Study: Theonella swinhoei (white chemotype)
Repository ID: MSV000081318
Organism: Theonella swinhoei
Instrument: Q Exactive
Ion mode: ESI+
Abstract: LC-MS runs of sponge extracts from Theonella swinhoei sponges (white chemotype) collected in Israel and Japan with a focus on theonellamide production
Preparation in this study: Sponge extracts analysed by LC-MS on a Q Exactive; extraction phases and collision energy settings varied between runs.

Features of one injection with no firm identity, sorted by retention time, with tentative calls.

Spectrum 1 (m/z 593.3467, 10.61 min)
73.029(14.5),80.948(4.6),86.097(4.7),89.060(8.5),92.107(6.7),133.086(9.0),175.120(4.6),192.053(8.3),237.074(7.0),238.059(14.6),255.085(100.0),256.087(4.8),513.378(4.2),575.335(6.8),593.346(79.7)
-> Small ions: 89.060 C4H9O2+, 73.029 C3H5O2+.

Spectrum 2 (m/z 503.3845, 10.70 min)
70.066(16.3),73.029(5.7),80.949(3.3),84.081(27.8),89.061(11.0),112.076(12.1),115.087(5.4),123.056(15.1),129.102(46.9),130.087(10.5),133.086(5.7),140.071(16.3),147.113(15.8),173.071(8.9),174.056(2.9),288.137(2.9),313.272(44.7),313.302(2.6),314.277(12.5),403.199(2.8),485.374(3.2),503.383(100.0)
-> Small ions: 147.113 C6H15N2O2+, 133.086 C6H13O3+, 130.087 C6H12NO2+, 123.056 C6H7N2O+, 115.087 C5H11N2O+, 112.076 C6H10NO+, 89.061 C4H9O2+, 84.081 C5H10N+, 70.066 C4H8N+. Commonly read as 89.061 (polyethylene glycol unit), 84.081 (lysine or pipecolate immonium), 70.066 (proline immonium), though other structures fit.

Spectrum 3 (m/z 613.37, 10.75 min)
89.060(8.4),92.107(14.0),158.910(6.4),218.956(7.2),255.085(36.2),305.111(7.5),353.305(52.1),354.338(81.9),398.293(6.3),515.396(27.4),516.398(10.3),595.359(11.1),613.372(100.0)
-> Small ions: 89.060 C4H9O2+.

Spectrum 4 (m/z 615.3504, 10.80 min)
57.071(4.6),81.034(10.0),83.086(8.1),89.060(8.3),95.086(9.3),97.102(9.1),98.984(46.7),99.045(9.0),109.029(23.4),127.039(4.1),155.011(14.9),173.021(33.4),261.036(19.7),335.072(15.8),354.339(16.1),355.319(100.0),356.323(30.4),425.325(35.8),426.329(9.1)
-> Small ions: 109.029 C6H5O2+, 99.045 C5H7O2+, 97.102 C7H13+, 95.086 C7H11+, 89.060 C4H9O2+, 83.086 C6H11+, 81.034 C5H5O+.

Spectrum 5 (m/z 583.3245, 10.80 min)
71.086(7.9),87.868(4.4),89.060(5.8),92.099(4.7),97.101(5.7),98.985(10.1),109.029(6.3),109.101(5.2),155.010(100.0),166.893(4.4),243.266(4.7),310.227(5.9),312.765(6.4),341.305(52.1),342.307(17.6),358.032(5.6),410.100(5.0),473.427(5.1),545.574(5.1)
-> Small ions: 109.101 C8H13+, 109.029 C6H5O2+, 97.101 C7H13+, 89.060 C4H9O2+, 71.086 C5H11+.

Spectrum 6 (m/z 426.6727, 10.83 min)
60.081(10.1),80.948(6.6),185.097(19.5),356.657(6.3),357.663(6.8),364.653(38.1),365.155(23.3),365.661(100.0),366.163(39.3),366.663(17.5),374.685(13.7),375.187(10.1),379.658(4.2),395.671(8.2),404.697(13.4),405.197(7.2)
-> Likely inorganic or metal-containing ion. Confidence 0.80.

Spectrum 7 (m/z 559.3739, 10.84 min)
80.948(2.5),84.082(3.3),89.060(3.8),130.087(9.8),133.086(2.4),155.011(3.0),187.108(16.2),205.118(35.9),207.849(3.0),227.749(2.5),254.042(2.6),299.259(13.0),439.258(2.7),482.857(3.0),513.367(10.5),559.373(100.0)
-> Small ions: 133.086 C6H13O3+, 130.087 C6H12NO2+, 89.060 C4H9O2+, 84.082 C5H10N+.

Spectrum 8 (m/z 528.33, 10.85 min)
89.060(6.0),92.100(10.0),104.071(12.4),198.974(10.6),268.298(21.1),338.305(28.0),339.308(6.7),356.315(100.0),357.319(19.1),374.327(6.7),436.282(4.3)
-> Small ions: 104.071 C4H10NO2+, 89.060 C4H9O2+.

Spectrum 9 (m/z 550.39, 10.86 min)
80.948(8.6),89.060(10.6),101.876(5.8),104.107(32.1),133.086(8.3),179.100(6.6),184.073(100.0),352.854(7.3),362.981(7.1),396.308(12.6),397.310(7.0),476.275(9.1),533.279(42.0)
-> Small ions: 133.086 C6H13O3+, 104.107 C5H14NO+, 89.060 C4H9O2+. Commonly read as 104.107 (choline), though other structures fit.

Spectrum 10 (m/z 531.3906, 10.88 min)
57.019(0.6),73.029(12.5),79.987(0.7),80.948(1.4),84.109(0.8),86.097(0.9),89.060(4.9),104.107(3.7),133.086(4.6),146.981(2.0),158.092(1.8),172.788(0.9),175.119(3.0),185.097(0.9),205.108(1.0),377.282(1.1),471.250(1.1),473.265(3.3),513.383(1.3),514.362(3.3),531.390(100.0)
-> Small ions: 104.107 C5H14NO+, 89.060 C4H9O2+, 86.097 C5H12N+, 73.029 C3H5O2+. Commonly read as 104.107 (choline), 89.060 (polyethylene glycol unit), though other structures fit.

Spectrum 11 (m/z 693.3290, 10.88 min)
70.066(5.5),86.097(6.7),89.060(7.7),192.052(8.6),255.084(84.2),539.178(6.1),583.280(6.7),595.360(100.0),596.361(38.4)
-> Small ions: 89.060 C4H9O2+, 86.097 C5H12N+, 70.066 C4H8N+.

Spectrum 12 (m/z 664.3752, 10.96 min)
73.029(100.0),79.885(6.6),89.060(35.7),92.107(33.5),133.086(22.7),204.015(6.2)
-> Small ions: 133.086 C6H13O3+, 89.060 C4H9O2+, 73.029 C3H5O2+. Commonly read as 133.086 (polyethylene glycol unit), 89.060 (polyethylene glycol unit), though other structures fit.

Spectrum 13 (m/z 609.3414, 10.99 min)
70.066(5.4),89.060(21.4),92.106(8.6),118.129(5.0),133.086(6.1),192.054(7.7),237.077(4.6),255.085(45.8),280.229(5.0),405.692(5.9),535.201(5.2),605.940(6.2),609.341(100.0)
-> Small ions: 133.086 C6H13O3+, 89.060 C4H9O2+, 70.066 C4H8N+. Commonly read as 89.060 (polyethylene glycol unit), though other structures fit.

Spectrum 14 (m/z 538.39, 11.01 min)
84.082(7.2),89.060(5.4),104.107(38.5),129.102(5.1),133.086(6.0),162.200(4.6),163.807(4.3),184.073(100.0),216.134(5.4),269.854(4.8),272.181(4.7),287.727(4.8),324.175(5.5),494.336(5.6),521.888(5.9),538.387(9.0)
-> Small ions: 129.102 C6H13N2O+, 104.107 C5H14NO+, 89.060 C4H9O2+, 84.082 C5H10N+. Commonly read as 104.107 (choline), though other structures fit.

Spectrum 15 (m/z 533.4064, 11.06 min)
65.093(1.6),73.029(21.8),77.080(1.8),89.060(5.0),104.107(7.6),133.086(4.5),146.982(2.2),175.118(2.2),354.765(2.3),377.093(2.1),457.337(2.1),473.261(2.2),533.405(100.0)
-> Small ions: 104.107 C5H14NO+, 89.060 C4H9O2+, 73.029 C3H5O2+. Commonly read as 104.107 (choline), 89.060 (polyethylene glycol unit), though other structures fit.

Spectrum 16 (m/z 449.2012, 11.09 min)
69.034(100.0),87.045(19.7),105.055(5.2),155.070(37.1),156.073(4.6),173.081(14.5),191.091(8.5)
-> Small ions: 105.055 C4H9O3+, 87.045 C4H7O2+, 69.034 C4H5O+.
